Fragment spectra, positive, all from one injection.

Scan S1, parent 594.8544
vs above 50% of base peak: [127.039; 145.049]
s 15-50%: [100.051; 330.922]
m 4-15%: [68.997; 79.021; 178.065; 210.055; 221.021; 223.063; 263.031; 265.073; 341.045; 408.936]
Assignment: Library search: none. No confident formula. Small ions: 145.049 C6H9O4+, 127.039 C6H7O3+. RT 5.4 min.

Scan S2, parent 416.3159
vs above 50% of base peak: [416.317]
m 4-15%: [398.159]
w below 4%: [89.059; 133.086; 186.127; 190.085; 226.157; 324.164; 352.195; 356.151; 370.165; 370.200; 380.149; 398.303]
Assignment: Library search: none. No confident formula. Mass differences fit H2O to 398.303. Small ions: 133.086 C6H13O3+, 89.059 C4H9O2+. Possible markers: 133.086 (polyethylene glycol unit), 89.059 (polyethylene glycol unit). RT 5.4 min.

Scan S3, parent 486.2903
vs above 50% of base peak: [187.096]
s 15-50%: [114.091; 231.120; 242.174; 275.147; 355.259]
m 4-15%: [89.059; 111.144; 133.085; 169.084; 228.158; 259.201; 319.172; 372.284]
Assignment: Likely formula C21H40O11 ([M+NH4]+, ion C21H44NO11+). This scan alone may not settle the call. RT 4.8 min.
Annotated peaks: 242.174 C13H24NO3+ | 228.158 C12H22NO3+ | 187.096 C9H15O4+ | 169.084 C9H13O3+ | 133.085 C6H13O3+ | 89.059 C4H9O2+
Chance of each structure for C21H40O11 [M+NH4]+: O=C(O)CCCCCC(=O)OCCOCCOCCOCCOCCOCCOCCO (in silico): 13% | something else: 87%

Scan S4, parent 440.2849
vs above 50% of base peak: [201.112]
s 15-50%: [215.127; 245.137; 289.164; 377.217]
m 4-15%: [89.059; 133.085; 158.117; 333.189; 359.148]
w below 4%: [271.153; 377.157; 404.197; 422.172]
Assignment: Best ion formula, uncertain: C20H42NO9+. RT 5.1 min.
Annotated peaks: 215.127 C11H19O4+ | 201.112 C10H17O4+ | 158.117 C8H16NO2+ | 133.085 C6H13O3+ | 89.059 C4H9O2+
Chance of each structure for C20H38O9 [M+NH4]+: CCOCCOCCOCCOCCOCCOC(=O)CCCCCCC(=O)O (in silico): 12% | CCOCCOCCOC(=O)CCCCCCC(=O)OCCOCCOCCO (in silico): 5% | something else: 83%

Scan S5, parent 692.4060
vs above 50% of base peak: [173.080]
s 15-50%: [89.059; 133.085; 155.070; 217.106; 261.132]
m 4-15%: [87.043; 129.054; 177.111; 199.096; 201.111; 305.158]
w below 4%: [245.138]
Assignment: Tentatively O=C(O)CCCCC(=O)OCCOCCOCCOCCOCCOCCOCCOCCOCCOCCOCCOCCO or a related isomer (C30H58O16, [M+NH4]+). RT 5.1 min.
Annotated peaks: 305.158 C14H25O7+ | 261.132 C12H21O6+ | 217.106 C10H17O5+ | 201.111 C10H17O4+ | 199.096 C10H15O4+ | 177.111 C8H17O4+ | 173.080 C8H13O4+ | 155.070 C8H11O3+ | 133.085 C6H13O3+ | 129.054 C6H9O3+ | 89.059 C4H9O2+ | 87.043 C4H7O2+
Chance of each structure for C30H58O16 [M+NH4]+: O=C(O)CCCCC(=O)OCCOCCOCCOCCOCCOCCOCCOCCOCCOCCOCCOCCO: 37% | something else: 63%

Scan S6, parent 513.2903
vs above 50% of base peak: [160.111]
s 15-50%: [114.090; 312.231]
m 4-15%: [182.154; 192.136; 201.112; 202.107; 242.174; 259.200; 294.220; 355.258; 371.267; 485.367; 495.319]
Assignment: Composition C23H45O12+; not identified further. This ion alone may not settle the call. RT 5.0 min.

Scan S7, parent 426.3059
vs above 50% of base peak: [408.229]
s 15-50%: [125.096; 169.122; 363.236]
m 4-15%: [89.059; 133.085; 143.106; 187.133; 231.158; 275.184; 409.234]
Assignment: Best ion formula, uncertain: C20H44NO8+. This scan alone may not settle the call. Some main peaks are unassigned, so the spectrum may be mixed. RT 5.4 min.

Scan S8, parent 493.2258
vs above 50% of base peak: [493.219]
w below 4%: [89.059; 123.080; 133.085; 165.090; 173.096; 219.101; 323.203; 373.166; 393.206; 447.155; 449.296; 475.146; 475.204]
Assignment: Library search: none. No confident formula. Small ions: 133.085 C6H13O3+, 123.080 C8H11O+, 89.059 C4H9O2+. Possible markers: 133.085 (polyethylene glycol unit), 89.059 (polyethylene glycol unit). RT 4.9 min.

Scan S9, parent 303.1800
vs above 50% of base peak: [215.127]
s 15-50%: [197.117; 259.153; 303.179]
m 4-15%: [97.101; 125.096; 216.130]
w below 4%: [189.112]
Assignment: Likely formula C15H26O6 ([M+H]+, ion C15H27O6+). RT 5.3 min.
Annotated peaks: 303.179 precursor | 259.153 C13H23O5+ (C2H4O lost) | 215.127 C11H19O4+ (C4H8O2 lost) | 197.117 C11H17O3+ | 125.096 C8H13O+ | 97.101 C7H13+
Chance of each structure for C15H26O6 [M+H]+: O=C1CCCCCCCC(=O)OCCOCCOCCO1 (in silico): 17% | something else: 83%

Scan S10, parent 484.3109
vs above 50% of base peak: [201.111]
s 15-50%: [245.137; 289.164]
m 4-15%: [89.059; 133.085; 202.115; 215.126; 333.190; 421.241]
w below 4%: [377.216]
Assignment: Best ion formula, uncertain: C22H46NO10+. RT 5.2 min.
Annotated peaks: 421.241 C20H37O9+ (C2H9NO lost) | 245.137 C12H21O5+ | 215.126 C11H19O4+ | 201.111 C10H17O4+ | 133.085 C6H13O3+ | 89.059 C4H9O2+

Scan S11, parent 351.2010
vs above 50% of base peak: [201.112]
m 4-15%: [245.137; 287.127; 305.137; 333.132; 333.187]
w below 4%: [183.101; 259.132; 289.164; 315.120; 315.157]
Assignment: Tentatively O=C(O)CCCCCCC(=O)OCCOCCOCCOCCO or a related isomer (C16H30O8, [M+H]+). RT 4.9 min.
Annotated peaks: 245.137 C12H21O5+ | 201.112 C10H17O4+
Chance of each structure for C16H30O8 [M+H]+: O=C(O)CCCCCCC(=O)OCCOCCOCCOCCO: 15% | something else: 85%

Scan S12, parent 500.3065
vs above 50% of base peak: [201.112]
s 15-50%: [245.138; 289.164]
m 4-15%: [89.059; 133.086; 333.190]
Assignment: Likely formula C22H42O11 ([M+NH4]+, ion C22H46NO11+). RT 5.3 min.
Annotated peaks: 245.138 C12H21O5+ | 201.112 C10H17O4+ | 133.086 C6H13O3+ | 89.059 C4H9O2+

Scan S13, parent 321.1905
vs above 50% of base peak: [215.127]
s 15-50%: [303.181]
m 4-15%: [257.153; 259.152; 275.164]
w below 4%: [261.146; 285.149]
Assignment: Best ion formula, uncertain: C15H29O7+. RT 5.3 min.
Annotated peaks: 259.152 C13H23O5+ (C2H6O2 lost) | 215.127 C11H19O4+

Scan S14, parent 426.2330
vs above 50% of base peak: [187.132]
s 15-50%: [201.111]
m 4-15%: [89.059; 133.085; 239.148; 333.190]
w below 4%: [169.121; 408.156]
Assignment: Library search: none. Formula candidates: C18H36NO10+ 0.83. Top candidate: [M+NH4]+ of C18H32O10. Under C18H36NO10+: fragments: 333.190 C16H29O7+, 239.148 C10H23O6+, 201.111 C10H17O4+, 187.132 C10H19O3+, 133.085 C6H13O3+, 89.059 C4H9O2+. RT 5.1 min.

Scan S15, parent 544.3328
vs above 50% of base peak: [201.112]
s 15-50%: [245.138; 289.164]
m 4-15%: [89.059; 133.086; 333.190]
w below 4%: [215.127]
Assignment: Tentatively O=C(CCCCCCC(=O)OCCOCCOCCOCCO)OCCOCCOCCOCCO (C24H46O12, [M+NH4]+). RT 5.4 min.
Annotated peaks: 289.164 C14H25O6+ | 245.138 C12H21O5+ | 201.112 C10H17O4+ | 133.086 C6H13O3+ | 89.059 C4H9O2+
Chance of each structure for C24H46O12 [M+NH4]+: O=C(CCCCCCC(=O)OCCOCCOCCOCCO)OCCOCCOCCOCCO: 61% | something else: 39%

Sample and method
Source given for the study: environmental samples
Acquired on: LTQ Orbitrap Elite
Study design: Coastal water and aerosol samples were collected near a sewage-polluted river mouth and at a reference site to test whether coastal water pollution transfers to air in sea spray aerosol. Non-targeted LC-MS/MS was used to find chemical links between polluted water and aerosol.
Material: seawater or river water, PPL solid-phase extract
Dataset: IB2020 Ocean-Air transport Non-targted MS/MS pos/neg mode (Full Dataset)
Tags: Non-targted MS/MS, DOM, Aerosols, Anthropogenic pollution
MassIVE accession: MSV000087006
